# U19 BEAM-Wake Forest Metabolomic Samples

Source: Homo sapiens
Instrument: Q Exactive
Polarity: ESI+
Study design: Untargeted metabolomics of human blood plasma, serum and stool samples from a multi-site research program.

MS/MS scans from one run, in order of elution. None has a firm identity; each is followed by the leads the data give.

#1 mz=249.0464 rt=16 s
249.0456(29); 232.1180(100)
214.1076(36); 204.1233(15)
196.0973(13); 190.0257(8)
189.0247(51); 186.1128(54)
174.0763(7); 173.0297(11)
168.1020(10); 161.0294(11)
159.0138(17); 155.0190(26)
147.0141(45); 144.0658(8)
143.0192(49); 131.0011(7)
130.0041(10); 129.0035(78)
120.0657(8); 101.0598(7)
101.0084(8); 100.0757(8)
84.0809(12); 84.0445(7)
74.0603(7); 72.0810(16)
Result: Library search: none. Formula: undetermined. Losses from the precursor: C2H4O2 to 189.0247. Small ions: 101.0598 C5H9O2+, 84.0445 C4H6NO+.

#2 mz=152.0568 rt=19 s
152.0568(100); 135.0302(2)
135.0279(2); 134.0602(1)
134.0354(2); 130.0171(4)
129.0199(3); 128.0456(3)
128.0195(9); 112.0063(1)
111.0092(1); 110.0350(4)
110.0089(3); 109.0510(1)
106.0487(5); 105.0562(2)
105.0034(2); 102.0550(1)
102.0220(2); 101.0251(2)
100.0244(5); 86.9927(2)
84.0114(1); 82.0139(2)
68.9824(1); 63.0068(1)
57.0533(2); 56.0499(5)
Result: Composition C5H6N5O+; not identified further.

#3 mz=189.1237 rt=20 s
189.1237(4) <precursor>; 172.0969(12) <C8H14NO3+ (loss of NH3)>
172.0605(3); 154.0863(2)
148.0606(16); 144.1021(9) <C7H14NO2+ (loss of CH3NO)>
144.0657(3); 143.1181(5) <C7H15N2O+ (loss of CH2O2)>
142.1229(4); 142.0865(3)
131.0534(3); 130.0865(12) <C6H12NO2+ (loss of C2H5NO)>
130.0502(100) <C5H8NO3+ (loss of C3H9N)>; 128.0708(4)
126.0916(19) <C7H12NO+ (loss of CH5NO2)>; 118.0864(17) <C5H12NO2+ (loss of C3H5NO)>
112.0758(3); 102.0914(4)
102.0550(17) <C4H8NO2+ (loss of C4H9NO)>; 101.0710(5) <C4H9N2O+ (loss of C4H8O2)>
101.0598(4) <C5H9O2+ (loss of C3H8N2O)>; 100.0757(2)
84.0809(14) <C5H10N+>; 84.0445(30) <C4H6NO+>
72.0810(32) <C4H10N+>; 55.0547(3)
Result: C8H17N2O3+; most likely C8H16N2O3 as [M+H]+. No structure assigned. Estimated probability 0.76.

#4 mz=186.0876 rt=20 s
186.0878(8) <precursor>; 167.1180(4)
144.0770(5) <C5H10N3O2+ (loss of C2H2O)>; 142.1229(4)
142.0865(7); 142.0688(5)
142.0502(4); 140.1073(5)
130.0866(13) <C6H12NO2+ (loss of CN2O)>; 128.1072(16)
128.0708(30) <C6H10NO2+ (loss of CH2N2O)>; 126.0552(4)
117.0741(2); 116.0708(100) <C5H10NO2+ (loss of C2H2N2O)>
115.0504(14) <C4H7N2O2+ (loss of C3H5NO)>; 114.0664(2)
114.0551(3); 102.0914(4)
100.0757(2); 99.0553(2)
98.0601(2); 86.0965(8) <C5H12N+ (loss of C2N2O3)>
84.0809(9) <C5H10N+>; 84.0445(5) <C4H6NO+>
82.0653(3); 72.0811(4)
72.0447(2); 70.0654(18) <C4H8N+>
Result: Ion formula probably C7H12N3O3+. Estimated probability 0.81.
Chance of each structure for C7H11N3O3 [M+H]+: N=C(N)C(=O)N1CCCC1C(=O)O (in silico) 0.11; not listed 0.89

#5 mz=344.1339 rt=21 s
327.1270(18); 326.1235(100) <C15H20NO7+ (loss of H2O)>
309.1164(11); 308.1129(65) <C15H18NO6+ (loss of 2 H2O)>
298.1282(7) <C14H20NO6+ (loss of CH2O2)>; 281.1214(8)
280.1180(48) <C14H18NO5+ (loss of CH2O2 + H2O)>; 260.0918(19) <C14H14NO4+ (loss of CH8O4)>
214.0864(6) <C13H12NO2+>; 194.0817(17) <C10H12NO3+>
182.0816(35) <C9H12NO3+>; 165.0548(40) <C9H9O3+>
152.0569(13); 148.0759(31) <C9H10NO+>
147.0443(12) <C9H7O2+>; 144.0658(9) <C6H10NO3+>
136.0761(32) <C8H10NO+>; 129.1025(6)
127.0393(12) <C6H7O3+>; 123.0443(14) <C7H7O2+>
119.0494(8) <C8H7O+>; 107.0492(13) <C7H7O+>
97.0285(11) <C5H5O2+>; 96.0444(6) <C5H6NO+>
85.0285(9) <C4H5O2+>; 84.0809(6) <C5H10N+>
70.0654(8) <C4H8N+>; 69.0338(7) <C4H5O+>
Result: Likely N-Fructosyl tyrosine, O=C(O)C(Cc1ccc(O)cc1)NCC1(O)OC(CO)C(O)C1O or a close isomer (C15H21NO8, [M+H]+). Likely class: Carboxylic acids and derivatives. Estimated probability 0.81.
Chance of each structure for C15H21NO8 [M+H]+: N-(1-deoxy-fructopyranos-1-yl)-tyrosine betaine, O=C(O)C(Cc1ccc(O)cc1)NCC1(O)OCC(O)C(O)C1O 0.18; N-Fructosyl tyrosine, O=C(O)C(Cc1ccc(O)cc1)NCC1(O)OC(CO)C(O)C1O 0.17; O=C(O)C(Cc1ccc(O)cc1)NCC(=O)C(O)C(O)C(O)CO 0.03; not listed 0.62

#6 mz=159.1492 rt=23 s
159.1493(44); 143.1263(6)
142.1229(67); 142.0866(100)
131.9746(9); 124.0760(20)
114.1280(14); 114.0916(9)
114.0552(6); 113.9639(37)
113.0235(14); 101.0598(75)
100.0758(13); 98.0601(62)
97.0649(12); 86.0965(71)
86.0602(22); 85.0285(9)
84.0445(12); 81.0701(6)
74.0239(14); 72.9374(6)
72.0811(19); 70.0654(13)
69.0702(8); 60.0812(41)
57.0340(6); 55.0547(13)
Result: C8H19N2O+; most likely C8H18N2O as [M+H]+. No structure assigned. Some main peaks are unassigned, so the spectrum may be mixed.

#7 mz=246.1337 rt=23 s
246.1336(49) <precursor>; 229.1181(63)
228.1344(12); 228.1232(44) <C11H18NO4+ (loss of H2O)>
218.1388(15) <C10H20NO4+ (loss of CO)>; 211.1079(7)
201.1321(10); 200.1286(95) <C10H18NO3+ (loss of CH2O2)>
184.1167(6); 183.1132(100)
182.1180(19) <C10H16NO2+ (loss of CH2O2 + H2O)>; 155.1181(5)
148.0607(6) <C5H10NO4+ (loss of C6H10O)>; 138.0917(6) <C8H12NO+>
132.1023(6) <C6H14NO2+>; 131.0580(24)
129.1025(6); 118.0864(46) <C5H12NO2+>
114.0552(6) <C5H8NO2+>; 102.0551(9) <C4H8NO2+>
99.0441(6) <C5H7O2+>; 88.0394(7) <C3H6NO2+>
87.0315(11); 86.0965(84) <C5H12N+>
84.0809(5) <C5H10N+>; 84.0445(35) <C4H6NO+>
72.0810(54) <C4H10N+>; 70.0654(5) <C4H8N+>
Result: Composition C11H20NO5+; not identified further. Likely class: Carboxylic acids and derivatives. Estimated probability 0.95.

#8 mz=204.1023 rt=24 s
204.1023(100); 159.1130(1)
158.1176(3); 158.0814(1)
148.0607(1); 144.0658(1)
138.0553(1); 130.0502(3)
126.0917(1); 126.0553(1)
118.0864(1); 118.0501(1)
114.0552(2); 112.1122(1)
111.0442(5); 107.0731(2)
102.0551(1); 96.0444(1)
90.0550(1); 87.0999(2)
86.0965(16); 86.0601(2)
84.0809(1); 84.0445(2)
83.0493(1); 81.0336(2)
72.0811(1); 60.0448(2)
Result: Ion formula probably C12H14NO2+.

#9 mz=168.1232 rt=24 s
153.0912(3); 152.1002(3)
152.0708(4); 151.0967(43) <C6H15O4+ (loss of NH3)>
151.0873(9); 150.0916(5)
150.0552(3); 144.9978(3)
140.0711(4); 133.0863(10) <C6H13O3+ (loss of H2O + NH3)>
128.0195(2); 127.0757(5)
126.0554(2); 125.0713(6)
124.0760(4); 123.0555(2)
109.0762(3); 109.0650(2)
107.0704(5) <C4H11O3+ (loss of C2H7NO)>; 107.0493(4)
90.0631(5); 89.0598(100) <C4H9O2+ (loss of C2H9NO2)>
84.0445(2); 83.0493(5) <C5H7O+ (loss of CH11NO3)>
70.0655(2)
Result: [M+NH4]+ of C6H14O4, probably Triethylene glycol, OCCOCCOCCO. Estimated probability 0.71.
Chance of each structure for C6H14O4 [M+NH4]+: Triethylene glycol, OCCOCCOCCO 0.71; not listed 0.29

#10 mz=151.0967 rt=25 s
151.0957(4) <precursor>; 136.0146(3)
135.0305(11); 134.0967(5)
133.0323(2); 129.0199(2)
128.0457(6); 128.0196(19)
124.0761(3); 110.0351(17)
110.0089(8); 107.0704(2)
106.0653(3); 105.0035(2)
104.0529(2); 100.0244(9)
90.0631(5); 89.0598(100) <C4H9O2+ (loss of C2H6O2)>
86.9928(3); 82.0140(5)
68.9825(2); 56.0500(3)
Result: [M+H]+ of C6H14O4, probably Triethylene glycol, OCCOCCOCCO. Likely class: Organooxygen compounds. Estimated probability 0.76.
Chance of each structure for C6H14O4 [M+H]+: Triethylene glycol, OCCOCCOCCO 0.76; not listed 0.24

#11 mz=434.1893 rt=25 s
434.1891(100) <precursor>; 416.1785(7) <C17H30N5O3S2+ (loss of H2O)>
392.1786(4) <C15H30N5O3S2+ (loss of C2H2O)>; 374.1678(4) <C15H28N5O2S2+ (loss of C2H4O2)>
323.1571(13) <C12H27N4O2S2+>; 306.1307(8) <C12H24N3O2S2+>
272.1431(5) <C12H22N3O2S+>; 266.0991(4) <C9H20N3O2S2+>
257.1973(6) <C12H25N4O2+>; 252.0835(3) <C8H18N3O2S2+>
240.1708(5) <C12H22N3O2+>; 235.0572(5)
201.0698(31); 183.1133(6) <C9H15N2O2+>
170.1006(4); 169.0973(56) <C8H13N2O2+>
159.0587(5) <C6H11N2OS+>; 151.0866(4) <C8H11N2O+>
137.0462(8); 129.1387(3) <C7H17N2+>
127.0868(20) <C6H11N2O+>; 112.1122(6) <C7H14N+>
112.0395(6) <C5H6NO2+>; 110.0967(3) <C7H12N+>
86.0964(4) <C5H12N+>; 84.0809(6) <C5H10N+>
72.0811(30) <C4H10N+>; 70.0654(10) <C4H8N+>
Result: C17H32N5O4S2+; most likely C17H31N5O4S2 as [M+H]+. No structure assigned. Estimated probability 0.87.

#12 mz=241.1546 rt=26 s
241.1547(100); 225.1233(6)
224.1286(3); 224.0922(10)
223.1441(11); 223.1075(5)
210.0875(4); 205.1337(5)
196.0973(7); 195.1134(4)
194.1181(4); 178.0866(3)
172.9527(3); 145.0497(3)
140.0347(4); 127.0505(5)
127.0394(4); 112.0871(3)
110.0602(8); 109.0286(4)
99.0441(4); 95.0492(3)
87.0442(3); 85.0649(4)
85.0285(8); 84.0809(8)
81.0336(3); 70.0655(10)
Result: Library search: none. Formula: undetermined. Losses from the precursor: H2O to 223.1441, 2 H2O to 205.1337, C2H7N to 196.0973, C2H6O to 195.1134. Small ions: 140.0347 C6H6NO3+, 127.0505 C5H7N2O2+, 127.0394 C6H7O3+, 110.0602 C6H8NO+, 109.0286 C6H5O2+, 99.0441 C5H7O2+, 95.0492 C6H7O+, 87.0442 C4H7O2+, 85.0649 C5H9O+, 85.0285 C4H5O2+, 84.0809 C5H10N+, 81.0336 C5H5O+, 70.0655 C4H8N+. Possible markers: 84.0809 (lysine or pipecolate immonium), 70.0655 (proline immonium).

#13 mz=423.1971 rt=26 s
405.1882(10) <C17H29N2O9+ (loss of H2O)>; 388.1796(7)
387.1765(40) <C17H27N2O8+ (loss of 2 H2O)>; 369.1654(13) <C17H25N2O7+ (loss of 3 H2O)>
340.1587(19); 339.1552(100) <C16H23N2O6+ (loss of CH8O4)>
261.1446(15) <C11H21N2O5+>; 230.1388(19) <C11H20NO4+>
226.0711(15) <C10H12NO5+>; 212.1285(13) <C11H18NO3+>
196.1339(10) <C11H18NO2+>; 179.0705(9) <C10H11O3+>
173.1654(6) <C9H21N2O+>; 164.1072(45) <C10H14NO+>
152.0569(9); 148.0607(11) <C5H10NO4+>
136.0762(10) <C8H10NO+>; 130.0867(7) <C6H12NO2+>
129.1025(24) <C6H13N2O+>; 120.0809(6) <C8H10N+>
112.0507(18); 97.0286(8) <C5H5O2+>
96.0445(12) <C5H6NO+>; 86.0965(40) <C5H12N+>
84.0809(31) <C5H10N+>; 84.0445(6) <C4H6NO+>
81.0337(9) <C5H5O+>; 72.0811(15) <C4H10N+>
Result: [M+H]+ of C17H30N2O10; a weak lead is N-Fructosyl isoleucylglutamate, CCC(C)C(NCC1(O)OCC(O)C(O)C1O)C(=O)NC(CCC(=O)O)C(=O)O or something close to it. Likely class: Carboxylic acids and derivatives. Estimated probability 0.56.
Chance of each structure for C17H30N2O10 [M+H]+: N-Fructosyl isoleucylglutamate, CCC(C)C(NCC1(O)OCC(O)C(O)C1O)C(=O)NC(CCC(=O)O)C(=O)O 0.20; CC(C)CC(NCC(=O)C(O)C(O)C(O)CO)C(=O)NC(CCC(=O)O)C(=O)O (in silico) 0.06; not listed 0.74

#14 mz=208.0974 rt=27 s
208.0973(100) <precursor>; 202.9807(13)
192.1387(19); 192.1023(12)
192.0658(9) <C10H10NO3+ (loss of CH4)>; 191.0819(9)
190.1232(6); 190.0867(12) <C11H12NO2+ (loss of H2O)>
184.9701(30); 177.0551(9) <C10H9O3+ (loss of CH5N)>
174.9855(7); 164.0707(15) <C9H10NO2+ (loss of C2H4O)>
162.0915(16) <C10H12NO+ (loss of CH2O2)>; 156.9749(21)
149.0600(6) <C9H9O2+ (loss of C2H5NO)>; 139.0506(10)
132.0481(12); 124.0396(50) <C6H6NO2+ (loss of C5H8O)>
123.0919(7); 119.0165(7)
110.0602(7) <C6H8NO+ (loss of C5H6O2)>; 87.0442(24) <C4H7O2+>
86.0965(6); 86.0602(6) <C4H8NO+>
84.0809(6) <C5H10N+>; 71.0495(11) <C4H7O+>
70.0655(8) <C4H8N+>; 56.0500(18) <C3H6N+>
Result: Composition C11H14NO3+; not identified further. This scan alone may not settle the call. Estimated probability 0.96.

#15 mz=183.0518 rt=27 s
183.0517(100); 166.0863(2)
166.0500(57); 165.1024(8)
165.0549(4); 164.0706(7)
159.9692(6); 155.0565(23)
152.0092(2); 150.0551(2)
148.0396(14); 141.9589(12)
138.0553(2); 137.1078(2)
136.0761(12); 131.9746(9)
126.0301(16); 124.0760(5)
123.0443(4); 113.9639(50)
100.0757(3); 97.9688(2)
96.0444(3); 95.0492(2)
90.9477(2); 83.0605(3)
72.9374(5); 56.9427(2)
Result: Ion formula probably C6H7N4O3+.

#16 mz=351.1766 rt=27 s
333.1656(12) <C14H25N2O7+ (loss of H2O)>; 316.1594(6)
315.1552(29) <C14H23N2O6+ (loss of 2 H2O)>; 298.1483(5)
297.1446(27) <C14H21N2O5+ (loss of 3 H2O)>; 268.1378(12)
267.1340(80) <C13H19N2O4+ (loss of CH8O4)>; 240.0983(9)
230.1388(11) <C11H20NO4+>; 224.1030(28)
220.1192(5) <C9H18NO5+>; 212.1284(7) <C11H18NO3+>
207.0964(6); 206.0928(100)
190.0504(20) <C10H8NO3+>; 189.1237(15) <C8H17N2O3+>
164.1072(21) <C10H14NO+>; 154.0500(21) <C7H8NO3+>
129.1025(21) <C6H13N2O+>; 112.0507(9)
96.0445(6) <C5H6NO+>; 86.0965(40) <C5H12N+>
84.0809(17) <C5H10N+>; 83.0492(12) <C5H7O+>
81.0337(8) <C5H5O+>; 72.0811(5) <C4H10N+>
70.0655(7) <C4H8N+>; 69.0338(6) <C4H5O+>
Result: C14H27N2O8+; most likely C14H26N2O8 as [M+H]+. No structure assigned. Likely class: Carboxylic acids and derivatives. Estimated probability 0.91.
Chance of each structure for C14H26N2O8 [M+H]+: CC(C)CC(NCC(=O)C(O)C(O)C(O)CO)C(=O)NCC(=O)O (in silico) 0.10; CC(C)CC(NC(C=O)C(O)C(O)C(O)CO)C(=O)NCC(=O)O (in silico) 0.03; not listed 0.87

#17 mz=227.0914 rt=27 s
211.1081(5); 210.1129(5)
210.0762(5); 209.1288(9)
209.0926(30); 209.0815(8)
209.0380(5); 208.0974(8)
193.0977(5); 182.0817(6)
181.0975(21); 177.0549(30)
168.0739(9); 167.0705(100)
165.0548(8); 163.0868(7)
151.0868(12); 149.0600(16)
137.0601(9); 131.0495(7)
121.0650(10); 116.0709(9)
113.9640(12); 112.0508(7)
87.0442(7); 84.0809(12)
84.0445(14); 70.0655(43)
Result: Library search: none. Formula: undetermined. Losses from the precursor: C2H4O2 to 167.0705. Small ions: 151.0868 C8H11N2O+, 137.0601 C8H9O2+, 121.0650 C8H9O+, 116.0709 C5H10NO2+, 112.0508 C4H6N3O+, 87.0442 C4H7O2+, 84.0809 C5H10N+, 84.0445 C4H6NO+, 70.0655 C4H8N+. Possible markers: 70.0655 (proline immonium).

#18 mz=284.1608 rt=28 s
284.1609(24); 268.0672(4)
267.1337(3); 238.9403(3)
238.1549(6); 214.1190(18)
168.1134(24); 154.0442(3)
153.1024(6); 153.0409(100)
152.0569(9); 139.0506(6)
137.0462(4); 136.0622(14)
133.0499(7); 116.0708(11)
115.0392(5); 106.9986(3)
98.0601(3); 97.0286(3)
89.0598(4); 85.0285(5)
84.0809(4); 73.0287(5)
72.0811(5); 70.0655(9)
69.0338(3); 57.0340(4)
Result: Composition C13H22N3O4+; not identified further. This scan alone may not settle the call.

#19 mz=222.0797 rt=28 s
222.0793(20) <precursor>; 206.0926(84)
206.0818(11); 205.0975(5)
205.0533(13) <C8H13O4S+ (loss of NH3)>; 204.1022(9)
204.0693(10) <C8H14NO3S+ (loss of H2O)>; 186.0588(7) <C8H12NO2S+ (loss of 2 H2O)>
178.0865(14); 176.0747(19) <C7H14NO2S+ (loss of CH2O2)>
164.0820(18); 158.0635(7) <C7H12NOS+ (loss of CH2O2 + H2O)>
134.0273(5) <C4H8NO2S+ (loss of C4H8O2)>; 133.0322(5) <C5H9O2S+ (loss of C3H7NO2)>
130.0689(8) <C6H12NS+ (loss of C2H4O4)>; 125.0964(12) <C8H13O+ (loss of H3NO3S)>
122.0603(7) <C7H8NO+>; 116.0709(7) <C5H10NO2+>
112.0507(45); 108.0445(8) <C6H6NO+>
107.0856(8) <C8H11+>; 107.0493(8) <C7H7O+>
103.0213(6) <C4H7OS+>; 102.0551(21) <C4H8NO2+>
90.0372(21) <C3H8NS+>; 87.0441(13) <C4H7O2+>
69.0338(24) <C4H5O+>; 56.0500(100) <C3H6N+>
Result: Ion formula probably C8H16NO4S+. Estimated probability 0.59.
Chance of each structure for C8H15NO4S [M+H]+: 2-amino-4-(3-carboxypropylsulfanyl)butanoic acid, NC(CCSCCCC(=O)O)C(=O)O 0.21; 2-(ethoxycarbonylamino)-4-methylsulfanylbutanoic acid, CCOC(=O)NC(CCSC)C(=O)O 0.05; not listed 0.74
